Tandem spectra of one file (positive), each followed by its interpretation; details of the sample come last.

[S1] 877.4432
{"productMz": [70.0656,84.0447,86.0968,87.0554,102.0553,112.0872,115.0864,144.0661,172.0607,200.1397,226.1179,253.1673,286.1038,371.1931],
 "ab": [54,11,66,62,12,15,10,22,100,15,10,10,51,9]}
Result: C39H61N10O13+; most likely C39H60N10O13 as [M+H]+. No structure assigned. RT = 3.8 min.
Assigned peaks: m/z 70.0656 C4H8N+; m/z 84.0447 C4H6NO+; m/z 86.0968 C5H12N+; m/z 87.0554 C3H7N2O+; m/z 102.0553 C4H8NO2+; m/z 112.0872 C5H10N3+; m/z 115.0864 C5H11N2O+; m/z 144.0661 C6H10NO3+; m/z 172.0607 C7H10NO4+; m/z 200.1397 C9H18N3O2+; m/z 226.1179 C8H14N6O2+•; m/z 286.1038 C11H16N3O6+; m/z 371.1931 C16H27N4O6+

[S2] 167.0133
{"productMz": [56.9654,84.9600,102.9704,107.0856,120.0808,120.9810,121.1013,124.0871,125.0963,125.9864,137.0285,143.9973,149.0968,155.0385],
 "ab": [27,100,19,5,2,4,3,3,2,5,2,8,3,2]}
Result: Reads as calcium adduct ion (CaC5H7N2O2+). RT = 5.0 min

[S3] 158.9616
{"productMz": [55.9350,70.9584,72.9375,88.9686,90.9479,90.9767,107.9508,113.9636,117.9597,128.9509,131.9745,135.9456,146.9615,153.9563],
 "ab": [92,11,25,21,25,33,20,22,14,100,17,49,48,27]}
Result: Likely inorganic or metal-containing ion. RT = 5.5 min

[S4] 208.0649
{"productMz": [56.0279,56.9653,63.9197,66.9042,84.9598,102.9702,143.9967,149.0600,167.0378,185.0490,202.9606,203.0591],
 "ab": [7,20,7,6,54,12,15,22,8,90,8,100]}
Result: Reads as calcium adduct ion (CaC9H14NO2+). RT = 5.0 min

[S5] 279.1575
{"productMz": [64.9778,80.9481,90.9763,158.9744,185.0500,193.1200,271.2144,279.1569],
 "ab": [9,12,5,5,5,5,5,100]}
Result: Best ion formula, uncertain: C14H24NaO4+. Another ion of the same compound would help confirm this. RT = 4.7 min

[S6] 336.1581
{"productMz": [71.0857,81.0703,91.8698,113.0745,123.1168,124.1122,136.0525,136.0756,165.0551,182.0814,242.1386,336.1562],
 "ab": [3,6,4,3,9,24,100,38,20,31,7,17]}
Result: Best ion formula, uncertain: C15H27ClNO5+. RT = 5.4 min.
Candidates for C15H26ClNO5 [M+H]+, with the chance of each: CC1(C)CC(OC(=O)CCC(=O)O)CC(C)(C)N1OCCCl (in silico) (0.15); not listed (0.85)
Assigned peaks: m/z 81.0703 C6H9+; m/z 123.1168 C9H15+; m/z 124.1122 C8H14N+; m/z 136.0525 C5H11ClNO+; m/z 136.0756 C8H10NO+; m/z 165.0551 C9H9O3+; m/z 182.0814 C9H12NO3+; m/z 242.1386 C12H20NO4+ loss of C3H7ClO; m/z 336.1562 C15H27ClNO5+ precursor

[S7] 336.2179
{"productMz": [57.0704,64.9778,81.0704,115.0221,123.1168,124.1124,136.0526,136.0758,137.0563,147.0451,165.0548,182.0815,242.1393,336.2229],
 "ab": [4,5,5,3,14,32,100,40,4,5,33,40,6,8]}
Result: [M+H]+ of C19H29NO4; best candidate, uncertain: C10:0 N-Acyl Tyrosine, CCCCCCCCCC(=O)NC(Cc1ccc(O)cc1)C(=O)O. RT = 5.4 min.
Candidates for C19H29NO4 [M+H]+, with the chance of each: C10:0 N-Acyl Tyrosine, CCCCCCCCCC(=O)NC(Cc1ccc(O)cc1)C(=O)O (0.66); not listed (0.34)
Assigned peaks: m/z 57.0704 C4H9+; m/z 81.0704 C6H9+; m/z 123.1168 C9H15+; m/z 124.1124 C8H14N+; m/z 136.0526 C8H8O2+•; m/z 136.0758 C8H10NO+; m/z 147.0451 C9H7O2+; m/z 165.0548 C9H9O3+; m/z 182.0815 C9H12NO3+; m/z 242.1393 C12H20NO4+ loss of C7H10

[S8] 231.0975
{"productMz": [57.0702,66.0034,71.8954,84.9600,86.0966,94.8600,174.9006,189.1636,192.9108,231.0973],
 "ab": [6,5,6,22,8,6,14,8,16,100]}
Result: Small ions: 86.0966 C5H12N+, 57.0702 C4H9+. Possible markers: 86.0966 (leucine or isoleucine immonium). RT = 5.1 min

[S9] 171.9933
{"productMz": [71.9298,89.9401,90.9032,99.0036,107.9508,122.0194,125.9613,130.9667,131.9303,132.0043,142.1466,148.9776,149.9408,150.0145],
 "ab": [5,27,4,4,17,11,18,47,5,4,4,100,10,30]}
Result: Likely inorganic or metal-containing ion. RT = 5.5 min

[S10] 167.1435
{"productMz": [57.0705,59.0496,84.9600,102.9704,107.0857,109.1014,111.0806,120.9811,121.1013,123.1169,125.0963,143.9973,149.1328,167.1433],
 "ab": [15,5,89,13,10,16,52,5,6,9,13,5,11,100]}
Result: C11H19O+; most likely C11H18O as [M+H]+. No structure assigned. RT = 5.2 min.
Assigned peaks: m/z 57.0705 C4H9+; m/z 59.0496 C3H7O+; m/z 107.0857 C8H11+ loss of C3H8O; m/z 109.1014 C8H13+ loss of C3H6O; m/z 111.0806 C7H11O+ loss of C4H8; m/z 121.1013 C9H13+ loss of C2H6O; m/z 123.1169 C9H15+ loss of C2H4O; m/z 125.0963 C8H13O+ loss of C3H6; m/z 149.1328 C11H17+ loss of H2O; m/z 167.1433 C11H19O+ precursor

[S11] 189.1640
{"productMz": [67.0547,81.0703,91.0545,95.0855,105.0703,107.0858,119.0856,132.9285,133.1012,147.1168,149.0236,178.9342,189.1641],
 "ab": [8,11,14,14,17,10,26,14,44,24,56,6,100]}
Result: Composition C14H21+; not identified further. RT = 5.0 min.
Candidates for C14H22O [M+H-H2O]+, with the chance of each: C=C(C)C1CCC2(C)CCC(O)C=C2C1 (0.09); CC1(O)CCC2C=CCC3C(C21)C3(C)C (in silico) (0.03); CC1=CC2(C=CC(C)O2)C(C(C)C)CC1 (0.03); not listed (0.85)
Assigned peaks: m/z 67.0547 C5H7+; m/z 81.0703 C6H9+; m/z 91.0545 C7H7+ loss of C7H14; m/z 95.0855 C7H11+ loss of C7H10; m/z 105.0703 C8H9+ loss of C6H12; m/z 107.0858 C8H11+ loss of C6H10; m/z 119.0856 C9H11+ loss of C5H10; m/z 133.1012 C10H13+ loss of C4H8; m/z 147.1168 C11H15+ loss of C3H6; m/z 189.1641 C14H21+ precursor

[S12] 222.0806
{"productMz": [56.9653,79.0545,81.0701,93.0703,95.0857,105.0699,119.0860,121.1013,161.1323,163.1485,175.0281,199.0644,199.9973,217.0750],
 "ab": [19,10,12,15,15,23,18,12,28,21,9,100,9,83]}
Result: Small ions: 119.0860 C9H11+, 105.0699 C8H9+, 95.0857 C7H11+, 93.0703 C7H9+, 81.0701 C6H9+, 79.0545 C6H7+. RT = 5.0 min

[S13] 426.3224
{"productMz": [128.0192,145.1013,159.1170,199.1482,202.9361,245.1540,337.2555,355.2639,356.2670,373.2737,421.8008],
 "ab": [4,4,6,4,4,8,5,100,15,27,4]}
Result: [M+NH4]+ of C24H40O5; best candidate, uncertain: cholic acid, CC(CCC(=O)O)C1CCC2C3C(O)CC4CC(O)CCC4(C)C3CC(O)C12C. RT = 5.0 min.
Candidates for C24H40O5 [M+NH4]+, with the chance of each: cholic acid, CC(CCC(=O)O)C1CCC2C3C(O)CC4CC(O)CCC4(C)C3CC(O)C12C (0.63); avicholic acid, CC(CCC(=O)O)C1C(O)CC2C3C(O)CC4CC(O)CCC4(C)C3CCC21C (0.04); not listed (0.33)
Assigned peaks: m/z 145.1013 C11H13+; m/z 159.1170 C12H15+; m/z 199.1482 C15H19+; m/z 355.2639 C24H35O2+ loss of H9NO3; m/z 373.2737 C24H37O3+ loss of 2 H2O + NH3

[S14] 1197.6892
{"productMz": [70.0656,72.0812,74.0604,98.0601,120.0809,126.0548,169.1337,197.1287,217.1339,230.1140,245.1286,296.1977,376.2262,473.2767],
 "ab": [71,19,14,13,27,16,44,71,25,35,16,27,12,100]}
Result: Small ions: 169.1337 C9H17N2O+, 126.0548 C6H8NO2+, 120.0809 C8H10N+, 98.0601 C5H8NO+, 74.0604 C3H8NO+, 72.0812 C4H10N+, 70.0656 C4H8N+. Possible markers: 120.0809 (phenylalanine immonium), 70.0656 (proline immonium). RT = 4.0 min

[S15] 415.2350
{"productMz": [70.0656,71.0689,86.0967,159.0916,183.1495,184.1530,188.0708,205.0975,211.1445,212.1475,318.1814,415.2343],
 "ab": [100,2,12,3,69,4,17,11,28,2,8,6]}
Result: Tentatively CCC(C)C(NC(=O)C1CCCN1)C(=O)NC(Cc1c[nH]c2ccccc12)C(=O)O or a related isomer (C22H30N4O4, [M+H]+). RT = 3.8 min.
Candidates for C22H30N4O4 [M+H]+, with the chance of each: CC(C)CC(NC(=O)C1CCCN1)C(=O)NC(Cc1c[nH]c2ccccc12)C(=O)O (0.23); CCC(C)C(NC(=O)C1CCCN1)C(=O)NC(Cc1c[nH]c2ccccc12)C(=O)O (0.10); not listed (0.67)
Assigned peaks: m/z 70.0656 C4H8N+; m/z 86.0967 C5H12N+; m/z 183.1495 C10H19N2O+; m/z 188.0708 C11H10NO2+; m/z 205.0975 C11H13N2O2+; m/z 211.1445 C11H19N2O2+; m/z 318.1814 C17H24N3O3+ loss of C5H7NO; m/z 415.2343 C22H31N4O4+ precursor

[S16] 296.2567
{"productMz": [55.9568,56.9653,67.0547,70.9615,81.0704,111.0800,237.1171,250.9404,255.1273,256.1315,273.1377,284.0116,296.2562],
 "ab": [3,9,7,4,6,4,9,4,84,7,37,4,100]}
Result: Likely inorganic or metal-containing ion. A better scan would help confirm this. RT = 5.0 min

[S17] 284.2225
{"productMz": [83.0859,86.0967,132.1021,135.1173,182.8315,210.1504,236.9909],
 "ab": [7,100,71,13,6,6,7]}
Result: C16H30NO3+; most likely C16H29NO3 as [M+H]+. No structure assigned. RT = 5.7 min.
Assigned peaks: m/z 83.0859 C6H11+; m/z 86.0967 C5H12N+; m/z 132.1021 C6H14NO2+; m/z 135.1173 C10H15+

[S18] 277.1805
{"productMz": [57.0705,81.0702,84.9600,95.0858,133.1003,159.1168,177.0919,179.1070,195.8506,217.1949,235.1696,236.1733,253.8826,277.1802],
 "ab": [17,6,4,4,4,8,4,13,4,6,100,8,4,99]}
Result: C17H25O3+; most likely C17H24O3 as [M+H]+. No structure assigned. RT = 5.1 min.
Candidates for C17H24O3 [M+H]+, with the chance of each: (2,6-ditert-butyl-4-formylphenyl) acetate, CC(=O)Oc1c(C(C)(C)C)cc(C=O)cc1C(C)(C)C (0.29); (2,4-ditert-butyl-6-formylphenyl) acetate, CC(=O)Oc1c(C=O)cc(C(C)(C)C)cc1C(C)(C)C (0.05); (3,6-ditert-butyl-2-formylphenyl) acetate, CC(=O)Oc1c(C(C)(C)C)ccc(C(C)(C)C)c1C=O (0.03); CC(=O)OC=C1C=C(C(C)(C)C)C(=O)C(C(C)(C)C)=C1 (0.03); not listed (0.60)
Assigned peaks: m/z 57.0705 C4H9+; m/z 81.0702 C6H9+; m/z 159.1168 C12H15+; m/z 179.1070 C11H15O2+ loss of C6H10O; m/z 235.1696 C15H23O2+ loss of C2H2O; m/z 277.1802 C17H25O3+ precursor

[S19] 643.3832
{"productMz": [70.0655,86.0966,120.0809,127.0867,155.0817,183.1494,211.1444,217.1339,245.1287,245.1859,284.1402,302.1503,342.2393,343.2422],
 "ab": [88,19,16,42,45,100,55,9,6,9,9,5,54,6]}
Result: Tentatively CCC(C)C(NC(=O)C1CCCN1C(=O)C(Cc1ccccc1)NC(=O)C1CCCN1C(=O)CN)C(=O)NC(CC(C)C)C(=O)O or a related isomer (C33H50N6O7, [M+H]+). RT = 3.8 min.
Candidates for C33H50N6O7 [M+H]+, with the chance of each: CCC(C)C(NC(=O)C(NC(=O)C1CCCN1C(=O)C(Cc1ccccc1)NC(=O)C1CCCN1C(=O)CN)C(C)CC)C(=O)O (0.20); CCC(C)C(NC(=O)C1CCCN1C(=O)C(Cc1ccccc1)NC(=O)C1CCCN1C(=O)CN)C(=O)NC(CC(C)C)C(=O)O (0.08); not listed (0.72)
Assigned peaks: m/z 70.0655 C4H8N+; m/z 86.0966 C5H12N+; m/z 120.0809 C8H10N+; m/z 127.0867 C6H11N2O+; m/z 155.0817 C7H11N2O2+; m/z 183.1494 C10H19N2O+; m/z 211.1444 C11H19N2O2+; m/z 217.1339 C13H17N2O+; m/z 245.1287 C14H17N2O2+; m/z 245.1859 C12H25N2O3+; m/z 284.1402 C16H18N3O2+; m/z 302.1503 C16H20N3O3+; m/z 342.2393 C17H32N3O4+

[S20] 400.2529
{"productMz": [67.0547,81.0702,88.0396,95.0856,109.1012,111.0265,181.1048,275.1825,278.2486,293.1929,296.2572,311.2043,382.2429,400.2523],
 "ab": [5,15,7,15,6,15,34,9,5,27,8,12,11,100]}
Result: Best ion formula, uncertain: C21H38NO4S+. RT = 4.6 min.
Assigned peaks: m/z 67.0547 C5H7+; m/z 81.0702 C6H9+; m/z 88.0396 C3H6NO2+; m/z 95.0856 C7H11+; m/z 109.1012 C8H13+; m/z 111.0265 C6H7S+; m/z 181.1048 C11H17S+; m/z 275.1825 C18H27S+; m/z 278.2486 C18H32NO+; m/z 311.2043 C18H31O2S+ loss of C3H7NO2; m/z 382.2429 C21H36NO3S+ loss of H2O; m/z 400.2523 C21H38NO4S+ precursor

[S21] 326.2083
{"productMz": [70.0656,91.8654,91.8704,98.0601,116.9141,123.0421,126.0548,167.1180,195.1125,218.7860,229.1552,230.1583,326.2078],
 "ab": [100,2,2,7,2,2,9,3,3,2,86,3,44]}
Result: Tentatively Pro-Pro-Ile, CCC(C)C(NC(=O)C1CCCN1C(=O)C1CCCN1)C(=O)O or a related isomer (C16H27N3O4, [M+H]+). RT = 3.9 min.
Candidates for C16H27N3O4 [M+H]+, with the chance of each: Pro-Pro-Ile, CCC(C)C(NC(=O)C1CCCN1C(=O)C1CCCN1)C(=O)O (0.05); Pro-Pro-Leu, CC(C)CC(NC(=O)C1CCCN1C(=O)C1CCCN1)C(=O)O (0.05); not listed (0.90)
Assigned peaks: m/z 70.0656 C4H8N+; m/z 98.0601 C5H8NO+; m/z 126.0548 C6H8NO2+; m/z 229.1552 C11H21N2O3+ loss of C5H7NO; m/z 326.2078 C16H28N3O4+ precursor

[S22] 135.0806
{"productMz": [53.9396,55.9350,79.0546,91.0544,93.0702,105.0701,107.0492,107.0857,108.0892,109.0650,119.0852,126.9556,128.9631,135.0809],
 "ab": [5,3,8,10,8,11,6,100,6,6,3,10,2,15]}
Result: C9H11O+; most likely C9H10O as [M+H]+. No structure assigned. Likely class: Benzene and substituted derivatives. RT = 5.6 min.
Candidates for C9H10O [M+H]+, with the chance of each: 3,4-Dimethylbenzaldehyde, Cc1ccc(C=O)cc1C (0.15); 2,4-Dimethylbenzaldehyde, Cc1ccc(C=O)c(C)c1 (0.07); 3,5-Dimethylbenzaldehyde, Cc1cc(C)cc(C=O)c1 (0.04); not listed (0.74)
Assigned peaks: m/z 79.0546 C6H7+ loss of C3H4O; m/z 91.0544 C7H7+ loss of C2H4O; m/z 93.0702 C7H9+ loss of C2H2O; m/z 105.0701 C8H9+ loss of CH2O; m/z 107.0492 C7H7O+ loss of C2H4; m/z 107.0857 C8H11+ loss of CO; m/z 109.0650 C7H9O+ loss of C2H2; m/z 135.0809 C9H11O+ precursor

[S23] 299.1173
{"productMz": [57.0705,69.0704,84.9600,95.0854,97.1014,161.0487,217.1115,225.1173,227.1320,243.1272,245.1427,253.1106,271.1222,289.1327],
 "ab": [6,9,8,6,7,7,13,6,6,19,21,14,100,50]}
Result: Reads as calcium adduct ion (CaC13H23O5+). RT = 5.4 min

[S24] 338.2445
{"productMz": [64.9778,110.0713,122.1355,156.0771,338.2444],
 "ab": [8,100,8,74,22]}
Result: Likely 2-(dodecanoylamino)-3-(1H-imidazol-5-yl)propanoic acid, CCCCCCCCCCCC(=O)NC(Cc1cnc[nH]1)C(=O)O or a close isomer (C18H31N3O3, [M+H]+). RT = 4.8 min.
Candidates for C18H31N3O3 [M+H]+, with the chance of each: 2-(dodecanoylamino)-3-(1H-imidazol-5-yl)propanoic acid, CCCCCCCCCCCC(=O)NC(Cc1cnc[nH]1)C(=O)O (0.44); not listed (0.56)
Assigned peaks: m/z 110.0713 C5H8N3+; m/z 156.0771 C6H10N3O2+; m/z 338.2444 C18H32N3O3+ precursor

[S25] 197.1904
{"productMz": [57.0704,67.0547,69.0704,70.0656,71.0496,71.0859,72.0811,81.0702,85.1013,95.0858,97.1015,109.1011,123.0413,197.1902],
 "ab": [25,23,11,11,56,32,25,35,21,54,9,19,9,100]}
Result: Small ions: 109.1011 C8H13+, 97.1015 C7H13+, 95.0858 C7H11+, 85.1013 C6H13+, 81.0702 C6H9+, 71.0859 C5H11+, 71.0496 C4H7O+, 69.0704 C5H9+, 67.0547 C5H7+, 57.0704 C4H9+. RT = 4.9 min

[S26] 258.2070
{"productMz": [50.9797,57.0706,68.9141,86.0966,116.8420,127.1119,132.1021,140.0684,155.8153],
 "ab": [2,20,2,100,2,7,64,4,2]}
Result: Tentatively Leu-C8:0, CCCCCCCC(=O)NC(CC(C)C)C(=O)O or a related isomer (C14H27NO3, [M+H]+). Likely class: Carboxylic acids and derivatives. RT = 5.3 min.
Candidates for C14H27NO3 [M+H]+, with the chance of each: Leu-C8:0, CCCCCCCC(=O)NC(CC(C)C)C(=O)O (0.60); not listed (0.40)
Assigned peaks: m/z 57.0706 C4H9+; m/z 86.0966 C5H12N+; m/z 127.1119 C8H15O+; m/z 132.1021 C6H14NO2+

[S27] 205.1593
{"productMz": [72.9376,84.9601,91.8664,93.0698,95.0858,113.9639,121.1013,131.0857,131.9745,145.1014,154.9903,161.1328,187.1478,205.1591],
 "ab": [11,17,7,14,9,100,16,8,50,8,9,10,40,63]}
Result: Composition C14H21O+; not identified further. Some main peaks are unassigned, so the spectrum may be mixed. RT = 5.1 min

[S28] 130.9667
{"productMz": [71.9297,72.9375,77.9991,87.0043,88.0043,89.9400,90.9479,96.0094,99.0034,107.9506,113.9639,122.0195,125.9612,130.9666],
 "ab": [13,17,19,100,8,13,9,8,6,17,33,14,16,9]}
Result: Reads as iron adduct ion (FeC2H5NO2+). A better scan would help confirm this. RT = 5.7 min

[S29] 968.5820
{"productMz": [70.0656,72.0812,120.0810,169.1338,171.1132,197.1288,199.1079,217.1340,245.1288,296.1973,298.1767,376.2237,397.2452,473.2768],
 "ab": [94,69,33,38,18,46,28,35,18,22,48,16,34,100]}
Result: Tentatively CC(C)CC(NC(=O)C(Cc1ccccc1)NC(=O)C1CCCN1C(=O)C1CCCN1C(=O)C(NC(=O)C(NC(=O)C(NC(=O)C1CCCN1C(=O)C(N)C(C)O)C(C)C)C(C)C)C(C)C)C(=O)O or a related isomer (C49H77N9O11, [M+H]+). RT = 4.0 min.
Candidates for C49H77N9O11 [M+H]+, with the chance of each: CC(C)CC(NC(=O)C(Cc1ccccc1)NC(=O)C1CCCN1C(=O)C1CCCN1C(=O)C(NC(=O)C(NC(=O)C(NC(=O)C1CCCN1C(=O)C(N)C(C)O)C(C)C)C(C)C)C(C)C)C(=O)O (0.29); not listed (0.71)
Assigned peaks: m/z 70.0656 C4H8N+; m/z 72.0812 C4H10N+; m/z 120.0810 C8H10N+; m/z 169.1338 C9H17N2O+; m/z 171.1132 C8H15N2O2+; m/z 197.1288 C10H17N2O2+; m/z 199.1079 C9H15N2O3+; m/z 217.1340 C13H17N2O+; m/z 245.1288 C14H17N2O2+; m/z 296.1973 C15H26N3O3+; m/z 298.1767 C14H24N3O4+; m/z 376.2237 C20H30N3O4+; m/z 397.2452 C19H33N4O5+

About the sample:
Species: Pseudomonas psychrophila
Acquired on: Q Exactive
Study design: Extracts of Pseudomonas psychrophila isolates from cheese were profiled by untargeted LC-MS/MS. Some cultures were grown with added iron (3 mM Fe), alongside blanks and standard mixes.
Preparation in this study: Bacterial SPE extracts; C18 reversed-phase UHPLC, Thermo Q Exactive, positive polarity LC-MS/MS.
Method: C18 RP, positive, Q Exactive
Study: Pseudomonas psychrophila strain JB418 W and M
